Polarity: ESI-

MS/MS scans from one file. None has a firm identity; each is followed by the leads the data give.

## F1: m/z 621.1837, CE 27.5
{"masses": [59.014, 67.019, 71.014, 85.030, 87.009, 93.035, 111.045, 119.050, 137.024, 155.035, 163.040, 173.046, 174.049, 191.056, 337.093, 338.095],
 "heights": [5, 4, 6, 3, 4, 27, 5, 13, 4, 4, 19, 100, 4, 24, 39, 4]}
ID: Low-mass fragments fit 93.035 C6H5O-, 71.014 C3H3O2-. Possible markers: 93.035 (phenolate). Tentative formulas, best first: C29H33O15- (score 0.42, explains 97%).

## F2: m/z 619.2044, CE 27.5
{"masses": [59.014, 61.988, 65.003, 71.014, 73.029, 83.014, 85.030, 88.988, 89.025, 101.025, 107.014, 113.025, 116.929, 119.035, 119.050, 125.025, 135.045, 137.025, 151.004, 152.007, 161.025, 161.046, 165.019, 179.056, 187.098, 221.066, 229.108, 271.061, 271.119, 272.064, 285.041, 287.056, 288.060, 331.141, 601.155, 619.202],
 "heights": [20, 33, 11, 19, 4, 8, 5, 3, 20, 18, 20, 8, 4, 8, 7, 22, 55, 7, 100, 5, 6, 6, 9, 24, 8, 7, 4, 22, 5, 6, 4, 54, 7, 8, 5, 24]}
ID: Low-mass fragments fit 161.046 C6H9O5-, 125.025 C6H5O3-, 119.035 C4H7O4-, 113.025 C5H5O3-, 101.025 C4H5O3-, 89.025 C3H5O3-, 85.030 C4H5O2-, 83.014 C4H3O2-, 71.014 C3H3O2-, 59.014 C2H3O2-. Possible markers: 89.025 (lactate). Tentative formulas, best first: C31H31N4O10- (score 0.08, explains 100%).

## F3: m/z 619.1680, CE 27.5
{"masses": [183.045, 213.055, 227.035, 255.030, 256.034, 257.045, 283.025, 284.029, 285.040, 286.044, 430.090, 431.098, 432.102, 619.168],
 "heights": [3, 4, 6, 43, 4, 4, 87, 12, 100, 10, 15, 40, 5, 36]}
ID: [M-H]- of C29H32O15; a weak lead is CC(=O)OC1C(Oc2c(-c3ccc(O)cc3)oc3cc(OC4OC(C)C(O)C(O)C4O)cc(O)c3c2=O)OC(C)C(O)C1O or something close to it. Class: Flavonoids. Confidence 0.53.
Peaks: 227.035 = C13H7O4-; 285.040 = C15H9O6-; 430.090 = C21H18O10-•; 431.098 = C21H19O10-; 619.168 = precursor
Structure candidates for C29H32O15 [M-H]-, most likely first: CC(=O)OC1C(Oc2c(-c3ccc(O)cc3)oc3cc(OC4OC(C)C(O)C(O)C4O)cc(O)c3c2=O)OC(C)C(O)C1O, p=0.08; CC(=O)OC1C(O)C(C)OC(Oc2c(-c3ccc(O)cc3)oc3cc(OC4OC(C)C(O)C(O)C4O)cc(O)c3c2=O)C1O, p=0.05; CC(=O)OC1C(C)OC(Oc2c(-c3ccc(O)cc3)oc3cc(OC4OC(C)C(O)C(O)C4O)cc(O)c3c2=O)C(O)C1O, p=0.04; something else, p=0.83

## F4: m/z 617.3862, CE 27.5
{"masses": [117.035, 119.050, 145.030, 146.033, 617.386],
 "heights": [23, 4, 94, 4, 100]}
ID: [M-H]- of C39H54O6; a weak lead is 3-O-E-p-coumaroyl alphitolic acid, C=C(C)C1CCC2(C(=O)O)CCC3(C)C(CCC4C5(C)CC(O)C(OC(=O)C=Cc6ccc(O)cc6)C(C)(C)C5CCC43C)C12 or something close to it. Class: Prenol lipids. Confidence 0.66.
Peaks: 117.035 = C8H5O-; 119.050 = C8H7O-; 145.030 = C9H5O2-; 617.386 = precursor
Structure candidates for C39H54O6 [M-H]-, most likely first: 3-O-cis-Coumaroylmaslinic acid, CC1(C)CCC2(C(=O)O)CCC3(C)C(=CCC4C5(C)CC(O)C(OC(=O)C=Cc6ccc(O)cc6)C(C)(C)C5CCC43C)C2C1, p=0.10; CC1CCC2(C(=O)O)CCC3(C)C(=CCC4C5(C)CC(O)C(OC(=O)C=Cc6ccc(O)cc6)C(C)(C)C5CCC43C)C2C1C, p=0.05; 3-O-E-p-coumaroyl alphitolic acid, C=C(C)C1CCC2(C(=O)O)CCC3(C)C(CCC4C5(C)CC(O)C(OC(=O)C=Cc6ccc(O)cc6)C(C)(C)C5CCC43C)C12, p=0.05; CC1CC(C(=O)O)C2CCC3(C)C(=CCC4C5(C)CC(O)C(OC(=O)C=Cc6ccc(O)cc6)C(C)(C)C5CCC43C)C2C1C, p=0.04; something else, p=0.76

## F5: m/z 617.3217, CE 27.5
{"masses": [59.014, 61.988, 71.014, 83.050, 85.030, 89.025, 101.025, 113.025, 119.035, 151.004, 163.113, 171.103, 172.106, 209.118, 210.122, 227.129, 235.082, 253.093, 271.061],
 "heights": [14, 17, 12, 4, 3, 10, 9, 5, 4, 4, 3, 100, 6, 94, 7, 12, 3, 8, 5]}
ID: Low-mass fragments fit 171.103 C9H15O3-, 101.025 C4H5O3-, 89.025 C3H5O3-, 71.014 C3H3O2-, 59.014 C2H3O2-. Tentative formulas, best first: C36H45N2O7- (score 0.32, explains 92%).

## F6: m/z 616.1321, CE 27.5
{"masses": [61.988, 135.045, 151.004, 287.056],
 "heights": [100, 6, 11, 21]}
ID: Tentative formulas, best first: C28H26NO15- (score 0.40, explains 100%).

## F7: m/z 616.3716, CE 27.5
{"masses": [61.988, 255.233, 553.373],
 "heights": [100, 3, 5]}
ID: Tentative formulas, best first: C30H55N3O8P- (score 0.17, explains 100%).

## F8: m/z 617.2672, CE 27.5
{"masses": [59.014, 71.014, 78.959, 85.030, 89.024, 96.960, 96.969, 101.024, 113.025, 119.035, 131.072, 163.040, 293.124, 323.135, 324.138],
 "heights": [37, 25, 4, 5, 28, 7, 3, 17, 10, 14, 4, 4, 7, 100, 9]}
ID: Low-mass fragments fit 119.035 C4H7O4-, 113.025 C5H5O3-, 101.024 C4H5O3-, 89.024 C3H5O3-, 85.030 C4H5O2-, 71.014 C3H3O2-, 59.014 C2H3O2-. Possible markers: 89.024 (lactate).

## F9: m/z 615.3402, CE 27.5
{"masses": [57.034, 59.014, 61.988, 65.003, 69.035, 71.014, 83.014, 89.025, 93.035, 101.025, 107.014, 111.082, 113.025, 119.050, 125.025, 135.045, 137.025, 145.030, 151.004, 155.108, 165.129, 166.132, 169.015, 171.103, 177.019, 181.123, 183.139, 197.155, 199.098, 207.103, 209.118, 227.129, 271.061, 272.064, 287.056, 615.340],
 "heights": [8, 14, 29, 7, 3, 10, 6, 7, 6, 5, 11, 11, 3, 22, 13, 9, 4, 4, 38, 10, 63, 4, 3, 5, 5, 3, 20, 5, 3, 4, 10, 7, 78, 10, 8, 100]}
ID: Low-mass fragments fit 171.103 C9H15O3-, 165.129 C11H17O-, 155.108 C9H15O2-, 125.025 C6H5O3-, 111.082 C7H11O-, 101.025 C4H5O3-, 93.035 C6H5O-, 89.025 C3H5O3-, 83.014 C4H3O2-, 71.014 C3H3O2-, 59.014 C2H3O2-, 57.034 C3H5O-. Tentative formulas, best first: C32H47N4O8- (score 0.11, explains 100%).

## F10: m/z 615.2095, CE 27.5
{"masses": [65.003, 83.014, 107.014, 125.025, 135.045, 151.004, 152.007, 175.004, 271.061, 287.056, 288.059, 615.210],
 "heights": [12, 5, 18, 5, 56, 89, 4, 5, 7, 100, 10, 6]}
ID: Tentative formulas, best first: C31H35O13- (score 0.34, explains 92%).

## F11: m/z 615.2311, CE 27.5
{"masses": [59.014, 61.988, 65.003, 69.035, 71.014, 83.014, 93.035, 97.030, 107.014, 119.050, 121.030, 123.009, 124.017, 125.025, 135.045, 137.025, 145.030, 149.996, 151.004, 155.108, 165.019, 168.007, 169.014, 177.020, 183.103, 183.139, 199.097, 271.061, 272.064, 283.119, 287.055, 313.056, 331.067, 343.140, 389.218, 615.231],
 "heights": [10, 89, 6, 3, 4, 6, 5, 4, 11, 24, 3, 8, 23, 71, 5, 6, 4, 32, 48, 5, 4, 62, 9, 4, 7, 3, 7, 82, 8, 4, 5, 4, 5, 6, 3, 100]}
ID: Low-mass fragments fit 155.108 C9H15O2-, 125.025 C6H5O3-, 93.035 C6H5O-, 83.014 C4H3O2-, 59.014 C2H3O2-.

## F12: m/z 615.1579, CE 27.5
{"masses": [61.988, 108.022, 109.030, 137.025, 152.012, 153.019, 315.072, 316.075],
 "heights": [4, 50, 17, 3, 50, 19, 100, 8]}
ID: Low-mass fragments fit 109.030 C6H5O2-. Tentative formulas, best first: C26H31O17- (score 0.43, explains 95%).

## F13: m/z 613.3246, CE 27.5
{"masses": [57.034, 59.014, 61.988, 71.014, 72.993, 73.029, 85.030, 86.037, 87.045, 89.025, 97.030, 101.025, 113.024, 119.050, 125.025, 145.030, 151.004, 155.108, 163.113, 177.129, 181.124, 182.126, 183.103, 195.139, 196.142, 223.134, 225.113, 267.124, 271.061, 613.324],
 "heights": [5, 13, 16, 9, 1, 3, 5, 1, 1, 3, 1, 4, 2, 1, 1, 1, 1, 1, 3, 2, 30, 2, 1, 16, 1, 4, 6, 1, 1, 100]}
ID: Low-mass fragments fit 163.113 C11H15O-, 113.024 C5H5O3-, 101.025 C4H5O3-, 89.025 C3H5O3-, 85.030 C4H5O2-, 73.029 C3H5O2-, 71.014 C3H3O2-, 59.014 C2H3O2-, 57.034 C3H5O-. Tentative formulas, best first: C32H45N4O8- (score 0.08, explains 97%).

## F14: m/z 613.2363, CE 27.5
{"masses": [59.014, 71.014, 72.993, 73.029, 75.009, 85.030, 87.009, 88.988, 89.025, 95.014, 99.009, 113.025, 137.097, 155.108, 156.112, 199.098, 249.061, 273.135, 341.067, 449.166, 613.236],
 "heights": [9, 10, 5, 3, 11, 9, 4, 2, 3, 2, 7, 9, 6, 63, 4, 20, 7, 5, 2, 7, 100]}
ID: Tentative formulas, best first: C25H41O17- (score 0.68, explains 94%); C26H37N4O13- (score 0.10, explains 94%). Under C25H41O17-: fragment formulas: 449.166 C19H29O12-, 273.135 C13H21O6-, 249.061 C9H13O8-, 199.098 C10H15O4-, 155.108 C9H15O2-, 137.097 C9H13O-, 113.025 C5H5O3-, 99.009 C4H3O3-, 89.025 C3H5O3-, 87.009 C3H3O3-, 85.030 C4H5O2-, 75.009 C2H3O3-, 73.029 C3H5O2-, 72.993 C2HO3-, 71.014 C3H3O2-, 59.014 C2H3O2-.

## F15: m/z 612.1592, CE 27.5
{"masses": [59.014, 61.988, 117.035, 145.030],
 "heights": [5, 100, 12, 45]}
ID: Tentative formulas, best first: C23H34NO16S- (score 0.10, explains 97%).

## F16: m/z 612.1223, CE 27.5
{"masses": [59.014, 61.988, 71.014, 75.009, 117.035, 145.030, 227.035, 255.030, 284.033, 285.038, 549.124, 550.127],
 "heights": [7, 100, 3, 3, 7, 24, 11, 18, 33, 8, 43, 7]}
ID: Low-mass fragments fit 59.014 C2H3O2-. Tentative formulas, best first: C22H32NO15P2- (score 0.10, explains 100%).
